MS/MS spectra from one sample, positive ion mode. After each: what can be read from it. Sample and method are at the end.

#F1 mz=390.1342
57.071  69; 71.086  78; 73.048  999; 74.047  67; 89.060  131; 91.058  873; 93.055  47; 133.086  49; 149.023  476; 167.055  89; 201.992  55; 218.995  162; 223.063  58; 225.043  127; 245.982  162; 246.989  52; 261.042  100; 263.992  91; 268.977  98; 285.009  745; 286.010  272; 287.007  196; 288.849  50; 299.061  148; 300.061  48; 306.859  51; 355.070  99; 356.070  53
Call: Small ions: 89.060 C4H9O2+, 71.086 C5H11+, 57.071 C4H9+. Formula: undetermined. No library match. Retention 11.1 min.

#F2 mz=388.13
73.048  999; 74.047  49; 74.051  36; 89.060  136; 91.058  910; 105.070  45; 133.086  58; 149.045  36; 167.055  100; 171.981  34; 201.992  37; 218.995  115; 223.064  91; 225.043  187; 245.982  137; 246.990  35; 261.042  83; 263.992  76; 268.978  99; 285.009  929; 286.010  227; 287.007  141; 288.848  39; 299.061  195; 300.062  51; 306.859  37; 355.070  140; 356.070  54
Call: Likely siloxane background ion. Retention 11.1 min.

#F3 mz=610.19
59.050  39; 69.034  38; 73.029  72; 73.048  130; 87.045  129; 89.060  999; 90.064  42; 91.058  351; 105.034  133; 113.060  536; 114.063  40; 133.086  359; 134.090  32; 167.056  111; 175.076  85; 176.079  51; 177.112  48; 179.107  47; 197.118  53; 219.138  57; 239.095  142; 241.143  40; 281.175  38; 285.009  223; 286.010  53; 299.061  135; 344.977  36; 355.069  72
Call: Small ions: 113.060 C6H9O2+, 89.060 C4H9O2+, 87.045 C4H7O2+, 73.029 C3H5O2+. Formula: undetermined. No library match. Retention 11.2 min.

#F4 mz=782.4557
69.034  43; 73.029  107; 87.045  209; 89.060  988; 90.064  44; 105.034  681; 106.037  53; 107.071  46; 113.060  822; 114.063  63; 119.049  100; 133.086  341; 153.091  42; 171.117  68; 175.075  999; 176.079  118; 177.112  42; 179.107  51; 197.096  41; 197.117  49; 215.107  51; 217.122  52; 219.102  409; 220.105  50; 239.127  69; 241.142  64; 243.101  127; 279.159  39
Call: Small ions: 113.060 C6H9O2+, 89.060 C4H9O2+, 87.045 C4H7O2+, 73.029 C3H5O2+. Formula: undetermined. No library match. Retention 11.2 min.

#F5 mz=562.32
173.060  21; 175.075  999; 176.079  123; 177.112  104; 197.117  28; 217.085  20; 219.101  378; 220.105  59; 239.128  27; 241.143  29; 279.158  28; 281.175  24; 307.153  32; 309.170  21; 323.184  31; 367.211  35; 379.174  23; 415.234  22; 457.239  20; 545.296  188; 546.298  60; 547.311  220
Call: Formula: undetermined. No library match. Retention 11.1 min.

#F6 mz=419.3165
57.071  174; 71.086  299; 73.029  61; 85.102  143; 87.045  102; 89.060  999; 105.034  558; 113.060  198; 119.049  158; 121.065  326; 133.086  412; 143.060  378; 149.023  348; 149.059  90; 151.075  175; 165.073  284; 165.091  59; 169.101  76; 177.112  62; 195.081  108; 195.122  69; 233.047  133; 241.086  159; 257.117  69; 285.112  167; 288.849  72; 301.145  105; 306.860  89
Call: Small ions: 121.065 C8H9O+, 113.060 C6H9O2+, 89.060 C4H9O2+, 87.045 C4H7O2+, 85.102 C6H13+, 73.029 C3H5O2+, 71.086 C5H11+, 57.071 C4H9+. Formula: undetermined. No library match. Retention 11.1 min.

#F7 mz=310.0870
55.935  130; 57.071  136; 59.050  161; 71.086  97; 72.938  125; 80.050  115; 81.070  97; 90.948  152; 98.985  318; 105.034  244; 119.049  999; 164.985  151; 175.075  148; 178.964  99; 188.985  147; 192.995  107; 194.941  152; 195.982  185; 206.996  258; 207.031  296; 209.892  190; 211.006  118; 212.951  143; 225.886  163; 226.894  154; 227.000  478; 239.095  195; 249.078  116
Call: Reads as iron adduct ion (FeC11H25NO3Cl+). Retention 11.2 min.

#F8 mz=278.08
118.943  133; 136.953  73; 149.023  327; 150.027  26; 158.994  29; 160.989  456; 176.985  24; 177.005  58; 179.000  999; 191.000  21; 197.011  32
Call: Likely metal adduct ion. Retention 11.2 min.

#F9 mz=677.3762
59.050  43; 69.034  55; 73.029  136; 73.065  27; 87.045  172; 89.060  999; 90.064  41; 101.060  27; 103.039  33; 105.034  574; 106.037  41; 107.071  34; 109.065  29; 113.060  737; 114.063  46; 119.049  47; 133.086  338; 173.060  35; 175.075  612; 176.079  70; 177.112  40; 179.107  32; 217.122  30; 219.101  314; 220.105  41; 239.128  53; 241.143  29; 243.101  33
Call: Small ions: 113.060 C6H9O2+, 89.060 C4H9O2+, 87.045 C4H7O2+, 73.029 C3H5O2+, 69.034 C4H5O+. Formula: undetermined. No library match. Retention 11.1 min.

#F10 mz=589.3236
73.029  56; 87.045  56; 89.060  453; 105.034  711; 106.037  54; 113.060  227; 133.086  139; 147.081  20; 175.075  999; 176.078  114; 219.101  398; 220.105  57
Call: Small ions: 113.060 C6H9O2+, 89.060 C4H9O2+, 87.045 C4H7O2+, 73.029 C3H5O2+. Formula: undetermined. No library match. Retention 11.1 min.

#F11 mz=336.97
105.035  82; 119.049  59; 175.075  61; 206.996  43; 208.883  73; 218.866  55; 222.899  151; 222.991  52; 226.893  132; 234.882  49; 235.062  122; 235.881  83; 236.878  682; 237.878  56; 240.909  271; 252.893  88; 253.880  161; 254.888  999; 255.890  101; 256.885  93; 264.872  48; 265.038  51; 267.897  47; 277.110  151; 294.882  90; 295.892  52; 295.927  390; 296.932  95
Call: Likely inorganic or metal-containing ion. Retention 11.1 min.

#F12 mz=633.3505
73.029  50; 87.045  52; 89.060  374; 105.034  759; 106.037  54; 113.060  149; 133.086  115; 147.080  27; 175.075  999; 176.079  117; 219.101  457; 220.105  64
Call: Small ions: 113.060 C6H9O2+, 89.060 C4H9O2+, 87.045 C4H7O2+, 73.029 C3H5O2+. Formula: undetermined. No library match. Retention 11.2 min.

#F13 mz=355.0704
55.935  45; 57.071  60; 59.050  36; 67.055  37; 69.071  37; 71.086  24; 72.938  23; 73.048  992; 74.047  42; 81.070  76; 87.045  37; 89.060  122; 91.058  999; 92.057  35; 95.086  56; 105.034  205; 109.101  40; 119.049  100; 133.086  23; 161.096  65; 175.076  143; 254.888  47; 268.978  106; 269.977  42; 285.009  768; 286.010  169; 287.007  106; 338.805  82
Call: Likely siloxane background ion. Retention 11.1 min.

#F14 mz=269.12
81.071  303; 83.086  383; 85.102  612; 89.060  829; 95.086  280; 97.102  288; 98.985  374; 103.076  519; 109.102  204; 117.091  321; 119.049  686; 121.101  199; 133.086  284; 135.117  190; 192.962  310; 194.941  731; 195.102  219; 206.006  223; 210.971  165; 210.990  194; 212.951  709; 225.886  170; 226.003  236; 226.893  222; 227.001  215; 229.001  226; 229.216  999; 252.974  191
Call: Small ions: 135.117 C10H15+, 133.086 C6H13O3+, 121.101 C9H13+, 117.091 C6H13O2+, 109.102 C8H13+, 103.076 C5H11O2+, 97.102 C7H13+, 95.086 C7H11+, 89.060 C4H9O2+, 85.102 C6H13+, 83.086 C6H11+, 81.071 C6H9+. Formula: undetermined. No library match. Retention 11.2 min.

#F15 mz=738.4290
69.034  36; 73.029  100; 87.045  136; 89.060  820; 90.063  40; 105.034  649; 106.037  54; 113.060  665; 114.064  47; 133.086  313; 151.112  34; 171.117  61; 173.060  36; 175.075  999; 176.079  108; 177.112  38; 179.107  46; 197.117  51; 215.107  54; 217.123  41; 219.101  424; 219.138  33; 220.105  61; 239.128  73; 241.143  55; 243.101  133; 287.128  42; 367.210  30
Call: Small ions: 113.060 C6H9O2+, 89.060 C4H9O2+, 87.045 C4H7O2+, 73.029 C3H5O2+. Formula: undetermined. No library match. Retention 11.1 min.

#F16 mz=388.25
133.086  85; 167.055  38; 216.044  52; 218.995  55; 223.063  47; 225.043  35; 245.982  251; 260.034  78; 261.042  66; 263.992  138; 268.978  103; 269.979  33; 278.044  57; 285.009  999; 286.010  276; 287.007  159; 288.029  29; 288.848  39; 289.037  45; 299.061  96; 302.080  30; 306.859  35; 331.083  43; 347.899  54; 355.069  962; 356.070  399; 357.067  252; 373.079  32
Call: Likely siloxane background ion. Retention 11.1 min.

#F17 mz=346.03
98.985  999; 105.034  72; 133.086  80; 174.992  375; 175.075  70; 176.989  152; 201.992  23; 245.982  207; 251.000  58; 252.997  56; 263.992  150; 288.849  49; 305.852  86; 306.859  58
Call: Formula: undetermined. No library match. Retention 11.2 min.

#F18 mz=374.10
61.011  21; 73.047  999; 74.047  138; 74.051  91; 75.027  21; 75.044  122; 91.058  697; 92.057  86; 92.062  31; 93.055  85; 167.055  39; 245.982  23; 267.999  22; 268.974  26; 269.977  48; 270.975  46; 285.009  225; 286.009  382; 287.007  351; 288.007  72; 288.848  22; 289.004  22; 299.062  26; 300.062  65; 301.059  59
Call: Likely metal adduct ion. Retention 11.1 min.

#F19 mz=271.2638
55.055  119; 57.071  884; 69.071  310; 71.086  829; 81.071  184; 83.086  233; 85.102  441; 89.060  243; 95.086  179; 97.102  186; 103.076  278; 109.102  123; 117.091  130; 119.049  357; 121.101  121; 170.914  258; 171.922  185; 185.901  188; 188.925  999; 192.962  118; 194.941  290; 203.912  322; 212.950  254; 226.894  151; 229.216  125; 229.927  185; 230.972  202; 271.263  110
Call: Small ions: 117.091 C6H13O2+, 103.076 C5H11O2+, 97.102 C7H13+, 89.060 C4H9O2+, 85.102 C6H13+, 83.086 C6H11+, 71.086 C5H11+, 69.071 C5H9+, 57.071 C4H9+. Formula: undetermined. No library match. Retention 11.2 min.

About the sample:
Source: Theonella swinhoei
Mass spectrometer: Q Exactive
Study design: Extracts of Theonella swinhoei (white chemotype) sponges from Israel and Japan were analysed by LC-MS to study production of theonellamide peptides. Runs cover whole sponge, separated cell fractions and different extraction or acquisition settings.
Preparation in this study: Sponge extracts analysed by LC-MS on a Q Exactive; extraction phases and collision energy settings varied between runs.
Study: Theonella swinhoei (white chemotype)
Repository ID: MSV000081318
